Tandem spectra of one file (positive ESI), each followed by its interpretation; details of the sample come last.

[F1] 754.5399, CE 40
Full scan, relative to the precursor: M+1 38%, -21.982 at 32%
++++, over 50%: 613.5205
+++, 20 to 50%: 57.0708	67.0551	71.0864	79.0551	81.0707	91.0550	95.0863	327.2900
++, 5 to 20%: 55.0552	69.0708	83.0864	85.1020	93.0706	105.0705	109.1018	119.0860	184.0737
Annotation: Composition C42H77NO8P+; not identified further. Likely class: Glycerophospholipids. Eluted at 5.6 min.
Peak formulas, by exact mass: 55.0552 C4H7+; 57.0708 C4H9+; 67.0551 C5H7+; 69.0708 C5H9+; 71.0864 C5H11+; 79.0551 C6H7+; 81.0707 C6H9+; 83.0864 C6H11+; 85.1020 C6H13+; 91.0550 C7H7+; 93.0706 C7H9+; 95.0863 C7H11+; 105.0705 C8H9+; 109.1018 C8H13+; 119.0860 C9H11+; 184.0737 C5H15NO4P+

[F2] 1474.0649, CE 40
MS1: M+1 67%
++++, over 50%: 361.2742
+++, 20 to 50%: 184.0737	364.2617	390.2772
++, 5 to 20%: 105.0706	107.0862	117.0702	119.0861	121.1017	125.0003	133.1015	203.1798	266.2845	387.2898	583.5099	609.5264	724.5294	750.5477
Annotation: A weak lead: LPE 36:4, C41H76NO7P, [2M+Na]+. Another ion of the same compound would help confirm this. Eluted at 5.6 min.
Peak formulas, by exact mass: 105.0706 C8H9+; 107.0862 C8H11+; 117.0702 C9H9+; 119.0861 C9H11+; 121.1017 C9H13+; 133.1015 C10H13+; 203.1798 C15H23+; 361.2742 C21H38NaO3+; 387.2898 C23H40NaO3+; 390.2772 C18H42NNaO4P+

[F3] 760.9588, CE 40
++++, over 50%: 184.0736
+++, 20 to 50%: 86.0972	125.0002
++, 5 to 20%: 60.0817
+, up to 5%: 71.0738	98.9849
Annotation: Low-mass fragments fit 86.0972 C5H12N+, 60.0817 C3H10N+. The spectrum may be mixed. Eluted at 5.6 min.

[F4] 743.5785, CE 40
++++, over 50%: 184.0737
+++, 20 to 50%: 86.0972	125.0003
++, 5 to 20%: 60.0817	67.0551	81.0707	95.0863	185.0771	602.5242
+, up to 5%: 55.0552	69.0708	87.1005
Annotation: Likely the lipid PC O-34:3 (C42H80NO7P, [M+H]+). The selected precursor is its M+1 isotope peak. Eluted at 5.5 min.

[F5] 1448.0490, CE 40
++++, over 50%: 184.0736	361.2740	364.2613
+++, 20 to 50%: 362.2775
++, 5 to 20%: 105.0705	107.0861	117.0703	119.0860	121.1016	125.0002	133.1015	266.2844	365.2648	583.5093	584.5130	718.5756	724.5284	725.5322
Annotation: Composition C82H149N2O14P2+; not identified further. Another ion of the same compound would help confirm this. Eluted at 5.5 min.

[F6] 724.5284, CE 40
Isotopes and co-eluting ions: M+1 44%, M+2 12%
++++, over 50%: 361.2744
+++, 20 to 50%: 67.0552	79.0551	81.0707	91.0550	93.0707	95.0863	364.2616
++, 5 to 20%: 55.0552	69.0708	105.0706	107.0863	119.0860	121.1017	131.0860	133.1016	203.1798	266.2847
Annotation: Composition C41H75NO7P+; not identified further. Likely class: Glycerophospholipids. Eluted at 5.6 min.
Peak formulas, by exact mass: 55.0552 C4H7+; 67.0552 C5H7+; 69.0708 C5H9+; 79.0551 C6H7+; 81.0707 C6H9+; 91.0550 C7H7+; 93.0707 C7H9+; 95.0863 C7H11+; 105.0706 C8H9+; 107.0863 C8H11+; 119.0860 C9H11+; 121.1017 C9H13+; 131.0860 C10H11+; 133.1016 C10H13+; 203.1798 C15H23+

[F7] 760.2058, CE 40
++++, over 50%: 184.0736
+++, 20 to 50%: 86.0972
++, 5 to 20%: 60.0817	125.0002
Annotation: Low-mass fragments fit 86.0972 C5H12N+, 60.0817 C3H10N+. Eluted at 5.6 min.

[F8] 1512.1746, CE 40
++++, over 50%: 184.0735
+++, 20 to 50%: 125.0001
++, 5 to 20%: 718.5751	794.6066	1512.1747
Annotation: Ion formula probably C86H165N2O14P2+. Eluted at 5.5 min.
Peak formulas, by exact mass: 125.0001 C2H6O4P+; 184.0735 C5H15NO4P+; 1512.1747 C86H165N2O14P2+ precursor

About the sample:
Organism: Homo sapiens; Rickettsia parkeri
Acquired on: Thermo Q Exactive HF hybrid Orbitrap
Time: 4 days
Material: A549 cells
Treatment: Rickettsia parkeri infection
Strain: A549
Study: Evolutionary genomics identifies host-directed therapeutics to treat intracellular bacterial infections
